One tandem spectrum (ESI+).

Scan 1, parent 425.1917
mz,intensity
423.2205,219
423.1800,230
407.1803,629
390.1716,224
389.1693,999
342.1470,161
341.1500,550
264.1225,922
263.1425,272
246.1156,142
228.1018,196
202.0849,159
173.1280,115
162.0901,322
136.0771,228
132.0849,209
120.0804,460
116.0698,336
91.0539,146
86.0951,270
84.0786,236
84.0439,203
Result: Tentative composition C20H29N2O8+. The call may need more than this one scan. Confidence 0.52. It comes off at 2.3 min.
Annotated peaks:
  m/z 407.1803 C20H27N2O7+ (H2O lost)
  m/z 389.1693 C20H25N2O6+ (2 H2O lost)
  m/z 341.1500 C19H21N2O4+ (CH8O4 lost)
  m/z 264.1225 C14H18NO4+ (C6H11NO4 lost)
  m/z 263.1425 C19H19O+ (CH10N2O7 lost)
  m/z 246.1156 C17H14N2+•
  m/z 228.1018 C14H14NO2+ (C6H15NO6 lost)
  m/z 202.0849 C12H12NO2+
  m/z 173.1280 C8H17N2O2+
  m/z 162.0901 C10H12NO+
  m/z 120.0804 C8H10N+
  m/z 116.0698 C5H10NO2+
  m/z 91.0539 C7H7+
  m/z 86.0951 C5H12N+
  m/z 84.0439 C4H6NO+

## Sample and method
Sample origin: Homo sapiens
MS platform: maXis
Study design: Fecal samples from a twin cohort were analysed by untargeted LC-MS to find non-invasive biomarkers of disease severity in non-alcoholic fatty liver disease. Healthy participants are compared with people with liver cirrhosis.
Extract: methanol-water (1:1)
Clinical group: healthy
Material: feces
Method: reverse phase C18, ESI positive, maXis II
Dataset: twin study
Repository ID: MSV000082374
